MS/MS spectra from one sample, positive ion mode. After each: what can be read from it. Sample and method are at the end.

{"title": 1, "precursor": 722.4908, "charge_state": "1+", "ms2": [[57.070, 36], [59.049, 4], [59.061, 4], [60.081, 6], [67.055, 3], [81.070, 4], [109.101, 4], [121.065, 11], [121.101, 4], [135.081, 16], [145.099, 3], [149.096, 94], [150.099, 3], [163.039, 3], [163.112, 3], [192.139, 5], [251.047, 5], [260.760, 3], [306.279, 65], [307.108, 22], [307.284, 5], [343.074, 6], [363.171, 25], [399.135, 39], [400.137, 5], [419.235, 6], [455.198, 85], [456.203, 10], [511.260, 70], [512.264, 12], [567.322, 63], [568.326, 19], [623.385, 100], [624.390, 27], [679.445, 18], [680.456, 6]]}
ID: By mass alone: 149.096 C10H13O+, 135.081 C9H11O+, 121.065 C8H9O+, 60.081 C3H10N+, 57.070 C4H9+. Formula candidates: C44H69NO5P+ (score 0.11, explains 82%). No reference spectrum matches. tR 10.7 min.

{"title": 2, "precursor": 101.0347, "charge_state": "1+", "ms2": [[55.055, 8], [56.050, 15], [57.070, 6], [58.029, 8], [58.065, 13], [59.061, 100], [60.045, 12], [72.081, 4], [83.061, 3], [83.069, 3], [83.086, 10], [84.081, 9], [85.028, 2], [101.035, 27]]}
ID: Ion C3H5N2O2+, likely [M+H]+ of C3H4N2O2; structure open. Some main peaks are unassigned, so the spectrum may be mixed. tR 10.8 min.

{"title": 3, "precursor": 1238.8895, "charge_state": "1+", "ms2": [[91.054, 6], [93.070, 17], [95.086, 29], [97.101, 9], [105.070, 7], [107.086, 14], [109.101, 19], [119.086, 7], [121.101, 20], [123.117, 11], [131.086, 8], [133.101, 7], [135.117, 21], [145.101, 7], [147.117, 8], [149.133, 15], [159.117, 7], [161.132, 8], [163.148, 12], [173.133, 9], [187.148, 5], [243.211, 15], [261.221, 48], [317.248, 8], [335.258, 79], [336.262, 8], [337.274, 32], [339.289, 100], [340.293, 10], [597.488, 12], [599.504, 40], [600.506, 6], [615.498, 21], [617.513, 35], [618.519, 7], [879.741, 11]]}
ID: By mass alone: 173.133 C13H17+, 163.148 C12H19+, 161.132 C12H17+, 159.117 C12H15+, 149.133 C11H17+, 147.117 C11H15+, 145.101 C11H13+, 135.117 C10H15+, 133.101 C10H13+, 131.086 C10H11+, 123.117 C9H15+, 121.101 C9H13+, 119.086 C9H11+, 109.101 C8H13+, 107.086 C8H11+, 105.070 C8H9+, 97.101 C7H13+, 95.086 C7H11+, 93.070 C7H9+, 91.054 C7H7+. No formula scored well. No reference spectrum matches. tR 10.8 min.

{"title": 4, "precursor": 877.7294, "charge_state": "1+", "ms2": [[67.054, 27, "C5H7+"], [69.070, 22, "C5H9+"], [79.054, 7, "C6H7+"], [81.070, 34, "C6H9+"], [83.086, 18, "C6H11+"], [91.054, 6, "C7H7+"], [93.070, 15, "C7H9+"], [95.086, 33, "C7H11+"], [97.101, 11, "C7H13+"], [105.070, 7, "C8H9+"], [107.085, 10, "C8H11+"], [109.101, 20, "C8H13+"], [119.086, 8, "C9H11+"], [121.101, 15, "C9H13+"], [123.117, 8, "C9H15+"], [131.086, 8, "C10H11+"], [133.101, 7, "C10H13+"], [135.117, 15, "C10H15+"], [137.132, 6, "C10H17+"], [145.101, 10, "C11H13+"], [147.117, 6, "C11H15+"], [149.133, 9, "C11H17+"], [159.117, 6, "C12H15+"], [161.133, 7, "C12H17+"], [175.148, 5, "C13H19+"], [187.148, 6, "C14H19+"], [227.200, 10, "C14H27O2+"], [259.206, 7, "C18H27O+"], [309.279, 7, "C20H37O2+"], [339.291, 7], [521.436, 9, "C36H57O2+"], [539.448, 6, "C36H59O3+"], [595.473, 29, "C39H63O4+"], [596.480, 7], [597.483, 6], [877.727, 100, "C57H97O6+ (precursor)"]]}
ID: Tentative composition C57H97O6+. tR 10.8 min.

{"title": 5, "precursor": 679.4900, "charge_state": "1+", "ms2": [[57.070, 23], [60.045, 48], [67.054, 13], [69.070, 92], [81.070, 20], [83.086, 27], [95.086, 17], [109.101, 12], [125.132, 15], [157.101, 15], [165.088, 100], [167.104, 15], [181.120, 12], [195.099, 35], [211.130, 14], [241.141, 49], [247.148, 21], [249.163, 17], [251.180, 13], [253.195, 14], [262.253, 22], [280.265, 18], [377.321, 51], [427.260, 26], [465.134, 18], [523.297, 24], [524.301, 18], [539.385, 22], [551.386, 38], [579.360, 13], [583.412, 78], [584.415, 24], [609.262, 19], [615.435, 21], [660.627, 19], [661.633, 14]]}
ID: By mass alone: 157.101 C12H13+, 125.132 C9H17+, 109.101 C8H13+, 95.086 C7H11+, 83.086 C6H11+, 81.070 C6H9+, 69.070 C5H9+, 67.054 C5H7+, 60.045 C2H6NO+, 57.070 C4H9+. No formula scored well. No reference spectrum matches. tR 10.9 min.

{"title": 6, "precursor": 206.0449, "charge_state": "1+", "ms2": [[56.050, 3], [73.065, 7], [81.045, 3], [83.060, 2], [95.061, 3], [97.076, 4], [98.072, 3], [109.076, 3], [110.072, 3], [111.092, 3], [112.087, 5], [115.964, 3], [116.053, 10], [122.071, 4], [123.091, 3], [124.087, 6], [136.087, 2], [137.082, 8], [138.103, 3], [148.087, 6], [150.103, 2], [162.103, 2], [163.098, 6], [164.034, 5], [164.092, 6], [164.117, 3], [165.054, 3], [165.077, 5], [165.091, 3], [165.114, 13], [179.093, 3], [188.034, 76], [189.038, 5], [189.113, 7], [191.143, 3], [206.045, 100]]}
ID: Losses from the precursor: H2O to 188.034. Formula candidates: C10H8NO4+ (score 0.65, explains 20%). If right, neutral C10H7NO4, [M+H]+. If C10H8NO4+: main product ions: 188.034 C10H6NO3+, 164.034 C8H6NO3+. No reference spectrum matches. tR 11.0 min.

{"title": 7, "precursor": 263.2366, "charge_state": "1+", "ms2": [[55.055, 4, "C4H7+"], [57.070, 4, "C4H9+"], [67.054, 30, "C5H7+"], [69.070, 6, "C5H9+"], [79.055, 5, "C6H7+"], [81.070, 50, "C6H9+"], [83.086, 12, "C6H11+"], [91.054, 5, "C7H7+"], [93.070, 15, "C7H9+"], [95.086, 68, "C7H11+"], [97.101, 3, "C7H13+"], [99.081, 4, "C6H11O+"], [105.070, 11, "C8H9+"], [107.086, 4, "C8H11+"], [109.101, 37, "C8H13+"], [111.080, 4, "C7H11O+"], [113.097, 3, "C7H13O+"], [119.086, 5, "C9H11+"], [121.101, 16, "C9H13+"], [123.117, 24, "C9H15+"], [133.102, 10, "C10H13+"], [135.117, 12, "C10H15+"], [137.132, 10, "C10H17+"], [147.117, 5, "C11H15+"], [149.132, 10, "C11H17+"], [151.149, 3, "C11H19+"], [161.133, 12, "C12H17+"], [163.148, 6, "C12H19+"], [165.165, 5], [175.148, 5, "C13H19+ (loss of C5H12O)"], [217.085, 9], [219.175, 5, "C15H23O+ (loss of C3H8)"], [245.079, 9], [245.155, 3], [245.227, 40, "C18H29+ (loss of H2O)"], [263.237, 100, "C18H31O+ (precursor)"]]}
ID: The ion is C18H31O+. Class: Fatty Acyls. Estimated probability 1.00. tR 11.0 min.

{"title": 8, "precursor": 914.7800, "charge_state": "1+", "ms2": [[67.054, 81, "C5H7+"], [69.070, 46, "C5H9+"], [71.086, 19, "C5H11+"], [79.054, 32, "C6H7+"], [81.070, 100, "C6H9+"], [83.086, 40, "C6H11+"], [89.060, 20], [93.070, 48, "C7H9+"], [95.086, 100, "C7H11+"], [97.101, 24, "C7H13+"], [105.070, 19, "C8H9+"], [107.086, 43, "C8H11+"], [109.101, 52, "C8H13+"], [119.086, 23, "C9H11+"], [121.101, 53, "C9H13+"], [123.117, 26, "C9H15+"], [133.101, 27, "C10H13+"], [135.117, 46, "C10H15+"], [147.117, 21, "C11H15+"], [149.133, 37, "C11H17+"], [163.148, 23, "C12H19+"], [243.211, 28, "C18H27+"], [261.222, 48, "C18H29O+"], [277.216, 22, "C18H29O2+"], [309.279, 58, "C20H37O2+"], [317.208, 19], [339.289, 26, "C21H39O3+"], [485.218, 19], [503.225, 19], [597.488, 41, "C39H65O4+"], [599.503, 38, "C39H67O4+"], [601.521, 45, "C39H69O4+"], [615.495, 31], [617.510, 24], [843.449, 22], [879.746, 30, "C57H99O6+ (loss of H2O + NH3)"]]}
ID: Ion C57H104NO7+, likely [M+NH4]+ of C57H100O7; structure open. Class: Glycerolipids. Estimated probability 0.94. tR 11.0 min.

{"title": 9, "precursor": 113.0710, "charge_state": "1+", "ms2": [[54.034, 11, "C3H4N+ (loss of C2H5NO)"], [56.050, 2], [58.065, 3], [60.045, 2], [68.050, 2], [69.034, 8, "C4H5O+ (loss of CH4N2)"], [70.065, 14, "C4H8N+ (loss of HNCO)"], [71.060, 6, "C3H7N2+ (loss of C2H2O)"], [72.081, 4], [79.054, 3], [83.060, 100, "C4H7N2+ (loss of CH2O)"], [84.064, 4], [85.076, 3], [95.060, 6, "C5H7N2+ (loss of H2O)"], [96.081, 13], [97.076, 7], [113.071, 11, "C5H9N2O+ (precursor)"]]}
ID: Ion C5H9N2O+, likely [M+H]+ of C5H8N2O; structure open. Estimated probability 0.76. tR 11.0 min.

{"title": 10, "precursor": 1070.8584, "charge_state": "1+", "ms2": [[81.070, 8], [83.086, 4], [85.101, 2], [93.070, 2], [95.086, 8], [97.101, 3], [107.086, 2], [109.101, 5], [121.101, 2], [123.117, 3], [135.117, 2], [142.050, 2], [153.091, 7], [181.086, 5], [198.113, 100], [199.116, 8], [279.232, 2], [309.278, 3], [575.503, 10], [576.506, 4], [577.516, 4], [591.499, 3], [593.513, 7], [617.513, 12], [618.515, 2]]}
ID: By mass alone: 109.101 C8H13+, 95.086 C7H11+, 81.070 C6H9+. No formula scored well. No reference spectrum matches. tR 11.0 min.

{"title": 11, "precursor": 156.0768, "charge_state": "1+", "ms2": [[58.065, 24, "C3H8N+ (loss of C3H2N2O2)"], [59.037, 4], [59.061, 5, "C2H7N2+ (loss of C4H3NO2)"], [69.045, 25, "C3H5N2+ (loss of C3H5NO2)"], [69.070, 7, "C5H9+ (loss of CHN3O2)"], [70.065, 10, "C4H8N+ (loss of C2H2N2O2)"], [72.081, 11, "C4H10N+ (loss of C2N2O2)"], [73.076, 5, "C3H9N2+ (loss of C3HNO2)"], [83.060, 5, "C4H7N2+ (loss of C2H3NO2)"], [83.086, 5], [84.081, 5, "C5H10N+ (loss of CN2O2)"], [85.076, 8, "C4H9N2+ (loss of C2HNO2)"], [86.097, 5], [87.092, 7], [97.065, 8], [97.076, 19, "C5H9N2+ (loss of CHNO2)"], [98.048, 27], [98.097, 10], [110.071, 61, "C5H8N3+ (loss of CH2O2)"], [111.081, 4], [111.092, 15], [112.087, 13, "C5H10N3+ (loss of CO2)"], [113.107, 6], [114.066, 6, "C4H8N3O+ (loss of C2H2O)"], [114.091, 100], [114.103, 22], [115.050, 8, "C4H7N2O2+ (loss of C2H3N)"], [115.095, 14], [116.107, 11], [128.107, 12], [138.027, 4], [138.103, 17], [139.074, 26, "C6H9N3O+•"], [139.122, 7], [140.118, 5], [156.079, 4]]}
ID: The ion is C6H10N3O2+. Estimated probability 0.97. tR 11.1 min.

{"title": 12, "precursor": 640.6221, "charge_state": "1+", "ms2": [[56.050, 5, "C3H6N+"], [57.070, 11, "C4H9+"], [60.045, 100, "C2H6NO+"], [67.054, 5, "C5H7+"], [69.070, 5, "C5H9+"], [71.086, 8, "C5H11+"], [74.060, 2], [81.070, 9, "C6H9+"], [83.086, 5, "C6H11+"], [85.101, 4, "C6H13+"], [90.055, 2], [95.086, 10, "C7H11+"], [97.101, 5, "C7H13+"], [109.101, 5, "C8H13+"], [252.268, 5, "C17H34N+"], [264.269, 48, "C18H34N+"], [265.251, 12], [270.280, 4, "C17H36NO+"], [282.279, 64, "C18H36NO+"], [283.282, 5], [300.290, 40, "C18H38NO2+"], [301.293, 6], [318.300, 18, "C18H40NO3+"], [340.357, 17, "C22H46NO+"], [604.604, 13, "C40H78NO2+ (loss of 2 H2O)"], [605.604, 2], [622.613, 67, "C40H80NO3+ (loss of H2O)"], [623.615, 19]]}
ID: A weak lead: Cer 40:0;O3, C40H81NO4, [M+H]+. Estimated probability 0.63. tR 11.1 min.

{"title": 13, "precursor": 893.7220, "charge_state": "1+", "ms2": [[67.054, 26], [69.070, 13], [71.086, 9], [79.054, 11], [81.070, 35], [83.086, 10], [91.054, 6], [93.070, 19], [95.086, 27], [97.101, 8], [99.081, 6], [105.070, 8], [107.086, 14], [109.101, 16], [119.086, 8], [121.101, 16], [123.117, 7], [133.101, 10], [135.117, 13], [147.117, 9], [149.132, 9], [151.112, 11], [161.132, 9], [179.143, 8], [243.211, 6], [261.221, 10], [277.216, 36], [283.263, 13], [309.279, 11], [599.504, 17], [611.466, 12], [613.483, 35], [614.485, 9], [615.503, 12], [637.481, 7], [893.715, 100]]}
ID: By mass alone: 161.132 C12H17+, 151.112 C10H15O+, 149.132 C11H17+, 147.117 C11H15+, 135.117 C10H15+, 133.101 C10H13+, 123.117 C9H15+, 121.101 C9H13+, 119.086 C9H11+, 109.101 C8H13+, 107.086 C8H11+, 105.070 C8H9+, 99.081 C6H11O+, 97.101 C7H13+, 95.086 C7H11+, 93.070 C7H9+, 91.054 C7H7+, 83.086 C6H11+, 81.070 C6H9+, 79.054 C6H7+, 71.086 C5H11+, 69.070 C5H9+, 67.054 C5H7+. Commonly read as 91.054 (benzyl or tropylium), though other structures fit. No formula scored well. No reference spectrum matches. tR 11.1 min.

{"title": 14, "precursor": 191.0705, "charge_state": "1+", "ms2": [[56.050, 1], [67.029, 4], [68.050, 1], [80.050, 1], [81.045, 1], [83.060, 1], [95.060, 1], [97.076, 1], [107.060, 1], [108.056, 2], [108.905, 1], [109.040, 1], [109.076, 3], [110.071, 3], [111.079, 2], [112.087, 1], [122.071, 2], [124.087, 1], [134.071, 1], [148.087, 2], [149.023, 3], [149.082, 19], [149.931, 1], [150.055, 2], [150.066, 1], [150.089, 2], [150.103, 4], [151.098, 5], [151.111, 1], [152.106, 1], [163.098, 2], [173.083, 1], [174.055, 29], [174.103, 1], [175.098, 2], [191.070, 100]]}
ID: Tentative composition C11H11O3+. Another ion of the same compound would help confirm this. tR 11.1 min.

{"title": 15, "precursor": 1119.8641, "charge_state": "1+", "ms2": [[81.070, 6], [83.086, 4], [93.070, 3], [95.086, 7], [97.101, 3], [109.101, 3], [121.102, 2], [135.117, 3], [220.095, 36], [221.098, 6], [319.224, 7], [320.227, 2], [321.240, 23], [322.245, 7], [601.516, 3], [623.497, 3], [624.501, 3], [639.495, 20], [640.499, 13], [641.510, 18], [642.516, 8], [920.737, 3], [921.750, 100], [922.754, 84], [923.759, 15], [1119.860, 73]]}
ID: By mass alone: 95.086 C7H11+, 81.070 C6H9+. No formula scored well. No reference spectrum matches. tR 11.1 min.

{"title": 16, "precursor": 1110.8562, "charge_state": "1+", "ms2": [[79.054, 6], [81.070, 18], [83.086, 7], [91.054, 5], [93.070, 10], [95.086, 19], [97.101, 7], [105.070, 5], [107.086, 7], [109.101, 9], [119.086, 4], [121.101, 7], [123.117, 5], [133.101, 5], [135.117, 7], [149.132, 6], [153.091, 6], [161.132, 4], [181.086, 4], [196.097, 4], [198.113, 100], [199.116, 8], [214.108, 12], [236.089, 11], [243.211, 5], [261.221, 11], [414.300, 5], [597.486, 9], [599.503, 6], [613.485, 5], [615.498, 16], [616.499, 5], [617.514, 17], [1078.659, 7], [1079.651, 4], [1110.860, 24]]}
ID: By mass alone: 153.091 C9H13O2+, 149.132 C11H17+, 135.117 C10H15+, 121.101 C9H13+, 109.101 C8H13+, 107.086 C8H11+, 105.070 C8H9+, 97.101 C7H13+, 95.086 C7H11+, 93.070 C7H9+, 91.054 C7H7+, 83.086 C6H11+, 81.070 C6H9+, 79.054 C6H7+. No formula scored well. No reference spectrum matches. tR 11.1 min.

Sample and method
Organism: Alternaria
Mass spectrometer: Q Exactive
Preparation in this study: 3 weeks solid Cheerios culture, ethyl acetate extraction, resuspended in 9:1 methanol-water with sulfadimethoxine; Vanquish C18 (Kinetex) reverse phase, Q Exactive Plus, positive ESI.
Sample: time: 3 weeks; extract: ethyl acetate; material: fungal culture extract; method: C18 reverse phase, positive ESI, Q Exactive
Study: Chemical and Genetic Fungal Diversity
